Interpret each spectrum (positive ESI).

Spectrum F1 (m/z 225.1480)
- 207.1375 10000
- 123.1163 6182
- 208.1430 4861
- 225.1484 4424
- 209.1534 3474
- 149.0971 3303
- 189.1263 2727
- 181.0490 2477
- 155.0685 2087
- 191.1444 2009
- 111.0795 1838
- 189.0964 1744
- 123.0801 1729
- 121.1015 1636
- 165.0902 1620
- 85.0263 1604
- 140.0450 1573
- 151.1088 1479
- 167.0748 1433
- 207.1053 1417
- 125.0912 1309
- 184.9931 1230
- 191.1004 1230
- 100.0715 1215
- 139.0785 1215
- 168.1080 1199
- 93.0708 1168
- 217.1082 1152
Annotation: Composition C13H21O3+; not identified further. Eluted at 167 s.

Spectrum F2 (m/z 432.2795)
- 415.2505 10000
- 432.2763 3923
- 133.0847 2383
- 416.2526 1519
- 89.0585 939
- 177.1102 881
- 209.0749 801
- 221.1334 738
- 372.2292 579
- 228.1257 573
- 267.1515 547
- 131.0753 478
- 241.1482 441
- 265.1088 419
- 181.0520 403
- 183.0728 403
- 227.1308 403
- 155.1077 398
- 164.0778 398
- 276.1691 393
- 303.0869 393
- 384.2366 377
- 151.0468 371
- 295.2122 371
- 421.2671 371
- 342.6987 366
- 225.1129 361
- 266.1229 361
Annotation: Ion formula probably C18H42NO10+. Another ion of the same compound would help confirm this. Eluted at 169 s.

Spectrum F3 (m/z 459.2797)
- 459.2777 10000 [C20H43O11+ (precursor)]
- 133.0858 5430 [C6H13O3+ from *CCOCCOCCO]
- 89.0595 4617 [C4H9O2+ from *CCOCCO]
- 177.1113 4592 [C8H17O4+ from *CCOCCOCCOCCO]
- 265.1452 1621
- 221.1380 1276 [C10H21O5+ from *CCOCCOCCOCCOCCO]
- 265.1661 1235 [C12H25O6+ from *CCOCCOCCOCCOCCOCCO]
- 87.0433 1111 [C4H7O2+]
- 415.2568 1029
- 327.2041 988
- 309.1871 914
- 215.1361 905
- 131.0686 897
- 445.2548 864
- 369.0972 815
- 283.1761 807 [C12H27O7+ from *OCCOCCOCCOCCOCCOCCO]
- 133.0452 774
- 229.1215 749 [C15H17O2+]
- 248.1397 708 [C15H20O3+•]
- 203.0669 699
- 134.0883 675
- 371.2273 675 [C16H35O9+ from *OCCOCCOCCOCCOCCOCCOCCOCCO]
- 219.0879 667
- 220.0795 667
- 263.1405 667
- 149.0620 650
- 200.0539 642
- 209.1369 642 [C9H21O5+ from *COCCOCCOCCOCCO]
Annotation: [M+H]+ of C20H42O11, probably decaethylene glycol, OCCOCCOCCOCCOCCOCCOCCOCCOCCOCCO. Class: Organooxygen compounds. (p = 0.83). Eluted at 173 s.
Structure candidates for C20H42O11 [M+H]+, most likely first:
- decaethylene glycol, OCCOCCOCCOCCOCCOCCOCCOCCOCCOCCO, p=0.83
- not listed, p=0.17

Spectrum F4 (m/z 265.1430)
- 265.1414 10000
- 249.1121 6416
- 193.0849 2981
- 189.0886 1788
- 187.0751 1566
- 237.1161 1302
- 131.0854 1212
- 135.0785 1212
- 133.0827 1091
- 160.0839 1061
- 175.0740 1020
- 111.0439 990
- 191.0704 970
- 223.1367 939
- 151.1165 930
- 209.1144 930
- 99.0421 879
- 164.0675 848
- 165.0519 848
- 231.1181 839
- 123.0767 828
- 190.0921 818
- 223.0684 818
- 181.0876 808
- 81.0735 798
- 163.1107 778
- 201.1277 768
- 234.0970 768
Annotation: Likely formula C15H20O4 ([M+H]+, ion C15H21O4+). Eluted at 175 s.

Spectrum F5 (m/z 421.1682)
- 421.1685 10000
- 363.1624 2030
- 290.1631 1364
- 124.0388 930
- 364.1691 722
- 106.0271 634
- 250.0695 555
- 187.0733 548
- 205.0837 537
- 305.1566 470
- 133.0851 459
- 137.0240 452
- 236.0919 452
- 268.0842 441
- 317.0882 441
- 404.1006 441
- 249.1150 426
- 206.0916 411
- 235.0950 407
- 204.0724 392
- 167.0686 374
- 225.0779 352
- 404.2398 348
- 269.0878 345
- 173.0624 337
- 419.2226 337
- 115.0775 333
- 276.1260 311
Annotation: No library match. No formula scored well. Eluted at 175 s.

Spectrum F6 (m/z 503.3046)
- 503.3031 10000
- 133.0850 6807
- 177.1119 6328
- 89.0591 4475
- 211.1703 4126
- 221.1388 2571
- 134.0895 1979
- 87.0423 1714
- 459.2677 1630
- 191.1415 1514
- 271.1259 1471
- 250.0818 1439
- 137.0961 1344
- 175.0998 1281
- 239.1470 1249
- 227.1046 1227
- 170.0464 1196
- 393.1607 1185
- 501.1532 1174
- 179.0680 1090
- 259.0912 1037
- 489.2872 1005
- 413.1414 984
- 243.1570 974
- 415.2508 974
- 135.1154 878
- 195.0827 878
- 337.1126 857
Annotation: [M+H]+ of C22H46O12, probably undecaethylene glycol, OCCOCCOCCOCCOCCOCCOCCOCCOCCOCCOCCO. Eluted at 177 s.

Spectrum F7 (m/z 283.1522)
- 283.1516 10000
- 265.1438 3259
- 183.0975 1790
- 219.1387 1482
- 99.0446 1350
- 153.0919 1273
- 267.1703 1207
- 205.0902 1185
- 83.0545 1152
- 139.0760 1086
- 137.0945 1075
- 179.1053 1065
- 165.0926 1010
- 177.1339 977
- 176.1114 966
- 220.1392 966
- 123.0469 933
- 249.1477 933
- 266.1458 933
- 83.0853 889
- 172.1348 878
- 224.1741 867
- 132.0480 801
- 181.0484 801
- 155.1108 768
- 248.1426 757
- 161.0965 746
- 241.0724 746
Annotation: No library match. No formula scored well. Mass differences fit C6H10O4 to 137.0945. Low-mass fragments fit 99.0446 C5H7O2+, 83.0853 C6H11+. Eluted at 177 s.

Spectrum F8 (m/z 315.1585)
- 279.1386 10000 [C19H19O2+]
- 211.0753 5386 [C14H11O2+]
- 280.1400 3120
- 107.0499 2920 [C7H7O+]
- 297.1501 2292 [C19H21O3+]
- 225.0912 1970 [C15H13O2+]
- 133.0625 1848
- 296.1772 1414
- 212.0799 1394
- 313.2327 1283
- 181.0476 1121
- 209.1256 1091
- 199.0718 990
- 251.1373 950
- 212.1336 930
- 237.0900 930 [C16H13O2+]
- 296.0872 930
- 161.0952 919 [C11H13O+]
- 199.0486 848
- 167.0695 808 [C9H11O3+]
- 299.7175 808
- 99.9979 788
- 151.0378 778 [C8H7O3+]
- 177.0124 778
- 279.1897 778
- 242.0892 768
- 243.1018 748 [C15H15O3+]
- 153.0151 737
Annotation: Likely formula C19H22O4 ([M+H]+, ion C19H23O4+). (p = 0.79). Eluted at 185 s.

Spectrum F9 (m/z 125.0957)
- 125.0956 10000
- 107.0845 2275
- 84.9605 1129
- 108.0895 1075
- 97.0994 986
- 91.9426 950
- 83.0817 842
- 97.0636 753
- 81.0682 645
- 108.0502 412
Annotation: Ion formula probably C8H13O+. A better scan would help confirm this. Eluted at 185 s.

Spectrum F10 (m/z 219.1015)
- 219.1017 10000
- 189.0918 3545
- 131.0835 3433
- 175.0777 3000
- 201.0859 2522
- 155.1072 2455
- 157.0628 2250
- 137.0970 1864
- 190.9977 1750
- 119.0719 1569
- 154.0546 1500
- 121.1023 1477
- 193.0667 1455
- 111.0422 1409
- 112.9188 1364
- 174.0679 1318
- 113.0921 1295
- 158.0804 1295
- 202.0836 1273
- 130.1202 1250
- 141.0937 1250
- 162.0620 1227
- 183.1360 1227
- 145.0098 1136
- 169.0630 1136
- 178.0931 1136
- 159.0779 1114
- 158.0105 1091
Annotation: Composition C13H15O3+; not identified further. Some main peaks are unassigned, so the spectrum may be mixed. Eluted at 187 s.

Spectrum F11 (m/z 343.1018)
- 181.0495 10000 [C9H9O4+]
- 182.0519 2249
- 343.1031 1750 [C15H19O9+ (precursor)]
- 341.1908 1304
- 155.0714 1115
- 185.1152 1001
- 151.0712 983
- 341.2713 693
- 325.0950 661
- 137.0583 655
- 341.1635 636
- 306.0733 598
- 199.0587 592 [C9H11O5+]
- 309.2035 579
- 140.0464 573
- 207.1339 560
- 325.2034 560
- 256.0750 542
- 153.0605 523
- 177.0925 523
- 230.1006 491
- 289.0890 491
- 143.0962 485
- 194.0845 479
- 167.0692 460 [C9H11O3+]
- 172.1060 453
- 200.0624 447
- 201.0816 441
Annotation: Ion formula probably C15H19O9+. A better scan would help confirm this. (p = 0.76). Eluted at 190 s.

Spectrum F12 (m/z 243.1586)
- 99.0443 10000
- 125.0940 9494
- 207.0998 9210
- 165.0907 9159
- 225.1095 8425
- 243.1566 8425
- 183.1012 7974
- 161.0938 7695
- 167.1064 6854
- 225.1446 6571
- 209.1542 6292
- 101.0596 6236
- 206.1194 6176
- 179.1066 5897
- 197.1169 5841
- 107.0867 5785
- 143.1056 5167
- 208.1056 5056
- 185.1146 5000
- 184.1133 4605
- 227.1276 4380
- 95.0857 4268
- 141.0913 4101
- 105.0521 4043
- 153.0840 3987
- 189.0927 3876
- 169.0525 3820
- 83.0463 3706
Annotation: Ion formula probably C13H23O4+. Eluted at 192 s.

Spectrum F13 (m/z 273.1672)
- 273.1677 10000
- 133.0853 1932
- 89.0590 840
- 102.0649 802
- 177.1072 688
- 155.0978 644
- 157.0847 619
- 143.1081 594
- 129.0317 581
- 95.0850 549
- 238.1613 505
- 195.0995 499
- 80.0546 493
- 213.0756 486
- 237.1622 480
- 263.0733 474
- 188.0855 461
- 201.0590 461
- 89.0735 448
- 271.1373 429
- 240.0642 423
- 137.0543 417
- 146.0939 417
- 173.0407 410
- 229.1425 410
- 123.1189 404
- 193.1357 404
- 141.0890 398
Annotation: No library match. No formula scored well. Low-mass fragments fit 95.0850 C7H11+, 89.0590 C4H9O2+. Eluted at 192 s.

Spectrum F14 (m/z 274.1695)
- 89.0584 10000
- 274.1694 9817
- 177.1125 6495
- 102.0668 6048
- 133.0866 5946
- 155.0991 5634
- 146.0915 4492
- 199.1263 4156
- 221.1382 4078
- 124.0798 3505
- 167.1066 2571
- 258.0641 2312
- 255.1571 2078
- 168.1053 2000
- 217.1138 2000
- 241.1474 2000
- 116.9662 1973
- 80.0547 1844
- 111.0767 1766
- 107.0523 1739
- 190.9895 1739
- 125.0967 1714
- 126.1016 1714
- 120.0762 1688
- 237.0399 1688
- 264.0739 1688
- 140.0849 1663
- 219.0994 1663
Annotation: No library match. No formula scored well. Low-mass fragments fit 125.0967 C8H13O+. Eluted at 195 s.

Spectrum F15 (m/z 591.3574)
- 591.3558 10000 [C26H55O14+ (precursor)]
- 133.0853 4431 [C6H13O3+ from *CCOCCOCCO]
- 89.0592 4014 [C4H9O2+ from *CCOCCO]
- 177.1118 3901 [C8H17O4+ from *CCOCCOCCOCCO]
- 221.1391 2094 [C10H21O5+ from *CCOCCOCCOCCOCCO]
- 175.0931 1477
- 547.3228 1129
- 427.1642 1112
- 309.1922 1060 [C14H29O7+ from *CCOCCOCCOCCOCCOCCOCCO]
- 353.2168 1051 [C16H33O8+ from *CCOCCOCCOCCOCCOCCOCCOCCO]
- 134.0905 1034
- 397.2452 869 [C18H37O9+ from *CCOCCOCCOCCOCCOCCOCCOCCOCCO]
- 415.2700 851
- 219.1225 825 [C10H19O5+]
- 297.1676 825 [C16H25O5+]
- 189.0547 773 [C11H9O3+]
- 281.0435 773
- 441.2616 747
- 347.1467 721
- 305.1280 660
- 337.1567 660
- 139.0408 652
- 327.1965 652
- 307.1468 643
- 299.1671 617
- 552.0519 617
- 247.1855 599
- 251.0922 599 [C13H15O5+]
Annotation: [M+H]+ of C26H54O14, probably HO-PEG13-OH, OCCOCCOCCOCCOCCOCCOCCOCCOCCOCCOCCOCCOCCO. Class: Organooxygen compounds. (p = 0.85). Eluted at 195 s.
Structure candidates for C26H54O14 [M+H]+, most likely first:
- HO-PEG13-OH, OCCOCCOCCOCCOCCOCCOCCOCCOCCOCCOCCOCCOCCO, p=0.85
- not listed, p=0.15

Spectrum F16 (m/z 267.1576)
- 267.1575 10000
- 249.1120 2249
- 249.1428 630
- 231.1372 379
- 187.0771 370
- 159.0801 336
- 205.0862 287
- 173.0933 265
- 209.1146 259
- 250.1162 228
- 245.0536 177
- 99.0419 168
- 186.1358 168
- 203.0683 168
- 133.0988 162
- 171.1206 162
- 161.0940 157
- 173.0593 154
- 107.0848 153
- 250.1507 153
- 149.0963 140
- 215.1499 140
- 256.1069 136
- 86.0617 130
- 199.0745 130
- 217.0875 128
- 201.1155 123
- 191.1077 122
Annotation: Ion formula probably C15H23O4+. This spectrum alone may not be enough to confirm it. Eluted at 196 s.

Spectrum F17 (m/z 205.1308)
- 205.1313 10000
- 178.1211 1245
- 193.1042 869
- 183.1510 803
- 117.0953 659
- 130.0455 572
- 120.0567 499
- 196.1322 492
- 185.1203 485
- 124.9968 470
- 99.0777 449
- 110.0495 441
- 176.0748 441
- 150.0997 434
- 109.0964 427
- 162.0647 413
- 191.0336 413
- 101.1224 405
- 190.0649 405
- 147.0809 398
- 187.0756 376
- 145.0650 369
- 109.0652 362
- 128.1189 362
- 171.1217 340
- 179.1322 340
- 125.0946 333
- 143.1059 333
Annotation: Ion formula probably C10H18N2NaO+. Another ion of the same compound would help confirm this. Eluted at 198 s.

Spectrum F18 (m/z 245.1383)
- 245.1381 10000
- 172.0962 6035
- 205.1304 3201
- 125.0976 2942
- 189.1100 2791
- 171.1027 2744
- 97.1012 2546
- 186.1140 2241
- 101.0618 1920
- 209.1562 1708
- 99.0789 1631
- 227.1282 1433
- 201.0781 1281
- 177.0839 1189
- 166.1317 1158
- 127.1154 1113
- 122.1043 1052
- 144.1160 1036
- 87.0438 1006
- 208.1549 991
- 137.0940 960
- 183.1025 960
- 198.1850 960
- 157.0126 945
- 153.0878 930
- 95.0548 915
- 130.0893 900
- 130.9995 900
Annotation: Composition C12H21O5+; not identified further. A better scan would help confirm this. Some main peaks are unassigned, so the spectrum may be mixed. Eluted at 198 s.

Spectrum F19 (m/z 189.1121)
- 189.1129 10000 [C9H17O4+ (precursor)]
- 171.1027 7910 [C9H15O3+]
- 125.0958 7637 [C8H13O+]
- 97.1010 4316 [C7H13+]
- 172.1074 2250
- 143.1077 1213 [C8H15O2+]
- 107.0848 1129 [C8H11+]
- 119.0878 910
- 153.0872 875
- 101.0948 832
- 133.0996 670
- 130.0857 663
- 126.1043 599
- 81.0711 592
- 85.0690 508
- 83.0873 501
- 160.0765 501
- 87.0383 472
- 103.0567 465
- 144.1076 458
- 149.9689 458
- 149.0913 437
- 167.0528 430
- 93.0669 423
- 90.0538 416
- 167.9739 416
- 97.9903 409
- 98.1036 409
Annotation: [M+H]+ of C9H16O4; best candidate, uncertain: Azelaic acid, O=C(O)CCCCCCCC(=O)O. Class: Fatty Acyls. (p = 0.65). Eluted at 204 s.
Structure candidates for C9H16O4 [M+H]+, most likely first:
- Azelaic acid, O=C(O)CCCCCCCC(=O)O, p=0.65
- not listed, p=0.35

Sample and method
Organism or sample type: Homo sapiens
MS platform: maXis
Study design: MS/MS data were collected from the skin of people living in towns and from surfaces in their homes (walls and floors of living room, bedroom, kitchen and bathroom). The study looks at how urbanization and house features shape the chemistry of skin and the built environment.
This injection: material: house floor surface swab
Data set: Amazon urbanization skin and environmental samples
Tags: Amazon, skin, environment, urbanization
